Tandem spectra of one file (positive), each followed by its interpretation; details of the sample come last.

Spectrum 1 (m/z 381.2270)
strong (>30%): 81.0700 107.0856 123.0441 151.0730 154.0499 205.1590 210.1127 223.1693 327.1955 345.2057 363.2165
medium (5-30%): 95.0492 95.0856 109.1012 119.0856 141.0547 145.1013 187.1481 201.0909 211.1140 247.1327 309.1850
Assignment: C21H33O6+; most likely C21H32O6 as [M+H]+. No structure assigned. Elutes at 274 s.
Peaks:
- 363.2165 C21H31O5+ (H2O lost)
- 345.2057 C21H29O4+ (2 H2O lost)
- 327.1955 C21H27O3+ (3 H2O lost)
- 309.1850 C21H25O2+ (H8O4 lost)
- 247.1327 C15H19O3+ (C6H14O3 lost)
- 223.1693 C14H23O2+ (C7H10O4 lost)
- 205.1590 C14H21O+ (C7H12O5 lost)
- 201.0909 C13H13O2+ (C8H20O4 lost)
- 187.1481 C14H19+ (C7H14O6 lost)
- 145.1013 C11H13+
- 141.0547 C7H9O3+
- 123.0441 C7H7O2+
- 119.0856 C9H11+
- 109.1012 C8H13+
- 107.0856 C8H11+
- 95.0856 C7H11+
- 95.0492 C6H7O+
- 81.0700 C6H9+

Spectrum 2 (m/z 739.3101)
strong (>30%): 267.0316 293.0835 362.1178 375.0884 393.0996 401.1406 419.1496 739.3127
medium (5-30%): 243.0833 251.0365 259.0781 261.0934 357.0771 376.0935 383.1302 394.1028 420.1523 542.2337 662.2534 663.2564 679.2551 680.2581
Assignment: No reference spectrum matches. Ranked ion formulas (unconfirmed): C42H44N4NaO7+ (96% of fragment height). Elutes at 271 s.

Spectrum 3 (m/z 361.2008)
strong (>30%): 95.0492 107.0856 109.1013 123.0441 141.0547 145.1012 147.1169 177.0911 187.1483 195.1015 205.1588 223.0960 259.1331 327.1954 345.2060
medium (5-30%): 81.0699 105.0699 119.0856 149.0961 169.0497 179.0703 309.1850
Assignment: Composition C21H29O5+; not identified further. Elutes at 276 s.
Peaks:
- 259.1331 C16H19O3+ (C5H10O2 lost)
- 223.0960 C12H15O4+ (C9H14O lost)
- 205.1588 C14H21O+ (C7H8O4 lost)
- 195.1015 C11H15O3+ (C10H14O2 lost)
- 187.1483 C14H19+ (C7H10O5 lost)
- 179.0703 C10H11O3+ (C11H18O2 lost)
- 177.0911 C11H13O2+ (C10H16O3 lost)
- 169.0497 C8H9O4+ (C13H20O lost)
- 149.0961 C10H13O+
- 147.1169 C11H15+
- 145.1012 C11H13+
- 141.0547 C7H9O3+
- 123.0441 C7H7O2+
- 119.0856 C9H11+
- 109.1013 C8H13+
- 107.0856 C8H11+
- 105.0699 C8H9+
- 95.0492 C6H7O+
- 81.0699 C6H9+

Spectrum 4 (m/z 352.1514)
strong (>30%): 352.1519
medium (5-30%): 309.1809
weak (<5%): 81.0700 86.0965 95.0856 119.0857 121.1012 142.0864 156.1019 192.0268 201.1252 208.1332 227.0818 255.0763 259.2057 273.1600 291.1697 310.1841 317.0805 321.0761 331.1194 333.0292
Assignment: Ion formula probably C19H23NNaO4+. Elutes at 273 s.

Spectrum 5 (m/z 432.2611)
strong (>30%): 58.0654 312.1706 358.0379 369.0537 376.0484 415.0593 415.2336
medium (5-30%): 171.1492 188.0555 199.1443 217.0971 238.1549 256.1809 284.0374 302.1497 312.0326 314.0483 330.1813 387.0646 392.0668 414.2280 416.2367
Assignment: Composition C22H34N5O4+; not identified further. A better scan would help confirm this. Much of the strong signal is not assigned to this ion. Elutes at 275 s.

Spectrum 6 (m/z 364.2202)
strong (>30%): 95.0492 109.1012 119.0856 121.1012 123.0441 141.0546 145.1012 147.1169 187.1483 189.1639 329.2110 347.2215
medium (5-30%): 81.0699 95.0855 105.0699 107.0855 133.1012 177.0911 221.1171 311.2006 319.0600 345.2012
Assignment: Ion formula probably C21H31O5+. What was isolated is the M+1 isotope of that ion. Elutes at 278 s.

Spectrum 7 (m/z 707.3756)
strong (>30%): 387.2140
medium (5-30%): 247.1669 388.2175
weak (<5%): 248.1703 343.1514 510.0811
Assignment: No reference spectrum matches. Ranked ion formulas (unconfirmed): C39H56NaO10+ (88% of fragment height). Elutes at 270 s.

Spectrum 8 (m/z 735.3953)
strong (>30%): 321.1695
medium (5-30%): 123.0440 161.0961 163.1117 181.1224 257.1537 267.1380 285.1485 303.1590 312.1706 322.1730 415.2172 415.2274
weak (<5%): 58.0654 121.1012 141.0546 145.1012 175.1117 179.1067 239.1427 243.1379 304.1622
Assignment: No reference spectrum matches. No confident formula. Small ions: 163.1117 C11H15O+, 123.0440 C7H7O2+. Elutes at 274 s.

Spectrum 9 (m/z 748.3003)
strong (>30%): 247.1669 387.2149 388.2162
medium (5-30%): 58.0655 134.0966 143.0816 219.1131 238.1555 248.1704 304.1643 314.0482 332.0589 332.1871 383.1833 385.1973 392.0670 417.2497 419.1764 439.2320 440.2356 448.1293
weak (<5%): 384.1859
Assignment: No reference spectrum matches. No confident formula. Small ions: 143.0816 C6H11N2O2+, 134.0966 C9H12N+, 58.0655 C3H8N+. Elutes at 278 s.

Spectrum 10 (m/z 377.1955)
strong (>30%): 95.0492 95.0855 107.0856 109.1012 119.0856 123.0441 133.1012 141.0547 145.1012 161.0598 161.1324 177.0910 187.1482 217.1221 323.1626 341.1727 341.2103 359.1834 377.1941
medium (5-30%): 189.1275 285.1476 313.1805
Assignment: C21H29O6+; most likely C21H28O6 as [M+H]+. No structure assigned. Elutes at 276 s.
Peaks:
- 377.1941 C21H29O6+ (precursor)
- 313.1805 C20H25O3+ (CH2O2 + H2O lost)
- 217.1221 C14H17O2+ (C7H12O4 lost)
- 189.1275 C13H17O+ (C8H12O5 lost)
- 187.1482 C14H19+ (C7H10O6 lost)
- 177.0910 C11H13O2+
- 161.1324 C12H17+
- 161.0598 C10H9O2+
- 145.1012 C11H13+
- 141.0547 C7H9O3+
- 133.1012 C10H13+
- 123.0441 C7H7O2+
- 119.0856 C9H11+
- 109.1012 C8H13+
- 107.0856 C8H11+
- 95.0855 C7H11+
- 95.0492 C6H7O+

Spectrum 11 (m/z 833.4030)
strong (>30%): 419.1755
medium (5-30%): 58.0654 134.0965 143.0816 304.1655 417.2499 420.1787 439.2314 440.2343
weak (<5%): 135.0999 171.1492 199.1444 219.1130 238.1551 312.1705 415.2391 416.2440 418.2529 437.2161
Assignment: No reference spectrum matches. No confident formula. Small ions: 143.0816 C6H11N2O2+, 134.0965 C9H12N+, 58.0654 C3H8N+. Elutes at 275 s.

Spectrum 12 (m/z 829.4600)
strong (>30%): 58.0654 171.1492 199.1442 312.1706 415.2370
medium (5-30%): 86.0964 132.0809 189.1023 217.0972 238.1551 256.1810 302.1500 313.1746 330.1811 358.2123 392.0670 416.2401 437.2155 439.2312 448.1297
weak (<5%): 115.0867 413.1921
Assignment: Ion formula probably C44H61N8O8+. Elutes at 275 s.
Peaks:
- 437.2155 C19H29N6O6+
- 358.2123 C20H28N3O3+
- 330.1811 C18H24N3O3+
- 312.1706 C18H22N3O2+
- 302.1500 C16H20N3O3+
- 256.1810 C16H22N3+
- 238.1551 C12H20N3O2+
- 217.0972 C12H13N2O2+
- 199.1442 C10H19N2O2+
- 189.1023 C11H13N2O+
- 171.1492 C9H19N2O+
- 132.0809 C9H10N+
- 115.0867 C5H11N2O+
- 86.0964 C5H12N+
- 58.0654 C3H8N+

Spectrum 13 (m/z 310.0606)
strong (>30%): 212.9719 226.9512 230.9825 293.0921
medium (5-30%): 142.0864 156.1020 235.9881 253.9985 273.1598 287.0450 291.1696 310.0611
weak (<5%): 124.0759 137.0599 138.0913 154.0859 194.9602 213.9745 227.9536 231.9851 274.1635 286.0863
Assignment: Reads as inorganic or metal-containing ion. Elutes at 279 s.

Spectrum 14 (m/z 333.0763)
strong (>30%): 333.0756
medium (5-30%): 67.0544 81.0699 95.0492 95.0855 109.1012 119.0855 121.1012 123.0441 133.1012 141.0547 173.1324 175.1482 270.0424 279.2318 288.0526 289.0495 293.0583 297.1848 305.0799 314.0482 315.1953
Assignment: C20H13O5+; most likely C20H12O5 as [M+H]+. No structure assigned. Elutes at 273 s.

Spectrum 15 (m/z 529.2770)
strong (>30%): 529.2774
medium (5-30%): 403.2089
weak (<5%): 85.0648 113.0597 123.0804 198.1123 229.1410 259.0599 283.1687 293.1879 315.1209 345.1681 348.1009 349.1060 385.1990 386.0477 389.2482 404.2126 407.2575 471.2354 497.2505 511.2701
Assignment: Ion formula probably C28H42NaO8+. A better scan would help confirm this. Elutes at 270 s.
Peaks:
- 529.2774 C28H42NaO8+ (precursor)
- 497.2505 C27H38NaO7+ (CH4O lost)
- 471.2354 C25H36NaO7+ (C3H6O lost)
- 407.2575 C27H35O3+ (CH7NaO5 lost)
- 403.2089 C21H32NaO6+ (C7H10O2 lost)
- 385.1990 C21H30NaO5+ (C7H12O3 lost)
- 123.0804 C8H11O+
- 85.0648 C5H9O+

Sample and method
Organism: Alternaria
Mass spectrometer: Q Exactive
Study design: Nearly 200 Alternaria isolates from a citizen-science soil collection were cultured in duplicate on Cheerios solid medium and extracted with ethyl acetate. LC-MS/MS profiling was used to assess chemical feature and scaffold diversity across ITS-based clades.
Time: 3 weeks
Extract: ethyl acetate
Material: fungal culture extract
Method: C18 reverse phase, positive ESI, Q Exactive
Project: Chemical and Genetic Fungal Diversity
Tags: LCMS, ALTERNARIA
